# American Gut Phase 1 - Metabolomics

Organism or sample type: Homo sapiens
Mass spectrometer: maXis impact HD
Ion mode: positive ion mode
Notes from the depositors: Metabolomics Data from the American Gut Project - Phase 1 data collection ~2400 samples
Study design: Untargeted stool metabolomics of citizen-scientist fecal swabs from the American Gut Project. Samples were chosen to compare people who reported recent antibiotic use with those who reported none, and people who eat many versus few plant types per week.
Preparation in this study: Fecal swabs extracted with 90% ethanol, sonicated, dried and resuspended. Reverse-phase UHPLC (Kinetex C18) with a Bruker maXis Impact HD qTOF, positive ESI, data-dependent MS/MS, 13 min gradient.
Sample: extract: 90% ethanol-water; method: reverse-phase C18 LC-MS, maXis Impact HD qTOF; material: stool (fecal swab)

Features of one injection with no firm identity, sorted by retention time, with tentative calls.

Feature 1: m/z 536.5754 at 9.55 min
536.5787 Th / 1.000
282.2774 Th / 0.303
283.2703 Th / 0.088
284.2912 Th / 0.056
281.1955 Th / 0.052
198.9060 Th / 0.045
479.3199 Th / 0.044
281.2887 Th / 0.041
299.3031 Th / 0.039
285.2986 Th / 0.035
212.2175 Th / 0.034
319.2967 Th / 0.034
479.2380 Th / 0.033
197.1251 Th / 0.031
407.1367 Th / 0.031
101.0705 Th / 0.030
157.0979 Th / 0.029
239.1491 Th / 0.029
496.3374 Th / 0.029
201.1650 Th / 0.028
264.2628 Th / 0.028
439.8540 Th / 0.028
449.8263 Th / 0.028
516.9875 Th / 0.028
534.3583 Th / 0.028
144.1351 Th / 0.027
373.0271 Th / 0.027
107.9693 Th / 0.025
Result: Ion formula probably C36H74NO+.

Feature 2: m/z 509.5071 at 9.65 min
509.5045 Th / 1.000 [C32H65N2O2+ (precursor)]
254.2488 Th / 0.521 [C16H32NO+]
282.2775 Th / 0.296 [C18H36NO+]
271.2750 Th / 0.174 [C16H35N2O+]
507.3108 Th / 0.154
253.2638 Th / 0.140 [C16H33N2+]
255.2515 Th / 0.110
209.1534 Th / 0.076 [C13H21O2+]
247.2419 Th / 0.069 [C18H31+]
205.1149 Th / 0.067
151.0676 Th / 0.064
357.0225 Th / 0.064
300.3145 Th / 0.060
355.2456 Th / 0.060
149.1281 Th / 0.057 [C6H17N2O2+]
239.1494 Th / 0.057
366.0760 Th / 0.057
234.1776 Th / 0.055
506.9432 Th / 0.055
381.2705 Th / 0.053
256.2638 Th / 0.050 [C16H34NO+]
383.1727 Th / 0.050
463.3945 Th / 0.050
285.1776 Th / 0.048
375.1666 Th / 0.048
429.1641 Th / 0.048
506.3470 Th / 0.048
174.0111 Th / 0.046
Result: Ion formula probably C32H65N2O2+. A better scan would help confirm this.
Chance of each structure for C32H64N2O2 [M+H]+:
  N-[2-(tetradecanoylamino)ethyl]hexadecanamide, CCCCCCCCCCCCCCCC(=O)NCCNC(=O)CCCCCCCCCCCCC: 0.09
  N-[4-(tetradecanoylamino)butyl]tetradecanamide, CCCCCCCCCCCCCC(=O)NCCCCNC(=O)CCCCCCCCCCCCC: 0.03
  none of these: 0.88

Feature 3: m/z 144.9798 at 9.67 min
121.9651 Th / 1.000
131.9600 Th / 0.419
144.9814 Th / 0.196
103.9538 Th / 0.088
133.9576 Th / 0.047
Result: Reads as inorganic or metal-containing ion.

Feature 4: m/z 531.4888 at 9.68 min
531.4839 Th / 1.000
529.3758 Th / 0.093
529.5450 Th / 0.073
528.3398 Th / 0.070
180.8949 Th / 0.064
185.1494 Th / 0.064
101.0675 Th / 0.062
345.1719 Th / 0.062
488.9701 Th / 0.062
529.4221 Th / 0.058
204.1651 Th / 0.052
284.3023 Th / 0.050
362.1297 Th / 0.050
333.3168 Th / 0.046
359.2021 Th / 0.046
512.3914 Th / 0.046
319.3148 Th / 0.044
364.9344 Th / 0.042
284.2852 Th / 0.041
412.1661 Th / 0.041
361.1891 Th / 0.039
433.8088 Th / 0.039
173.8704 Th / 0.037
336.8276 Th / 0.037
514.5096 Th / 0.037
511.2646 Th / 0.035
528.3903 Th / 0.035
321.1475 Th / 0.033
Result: Ion formula probably C32H64N2NaO2+. Another ion of the same compound would help confirm this.

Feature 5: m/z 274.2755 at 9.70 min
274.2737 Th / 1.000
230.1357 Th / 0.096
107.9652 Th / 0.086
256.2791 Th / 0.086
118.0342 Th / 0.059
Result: Ion formula probably C16H36NO2+. A better scan would help confirm this.

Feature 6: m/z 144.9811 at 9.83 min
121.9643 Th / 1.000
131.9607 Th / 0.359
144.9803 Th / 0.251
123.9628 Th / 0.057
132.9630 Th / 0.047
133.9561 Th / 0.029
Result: Reads as inorganic or metal-containing ion.

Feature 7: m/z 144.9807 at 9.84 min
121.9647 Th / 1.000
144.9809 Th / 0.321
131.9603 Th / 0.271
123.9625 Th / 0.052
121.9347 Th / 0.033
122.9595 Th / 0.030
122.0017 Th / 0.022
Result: Reads as inorganic or metal-containing ion.

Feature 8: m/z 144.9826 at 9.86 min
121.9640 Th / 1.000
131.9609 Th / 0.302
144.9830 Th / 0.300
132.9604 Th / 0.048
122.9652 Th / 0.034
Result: Reads as inorganic or metal-containing ion.
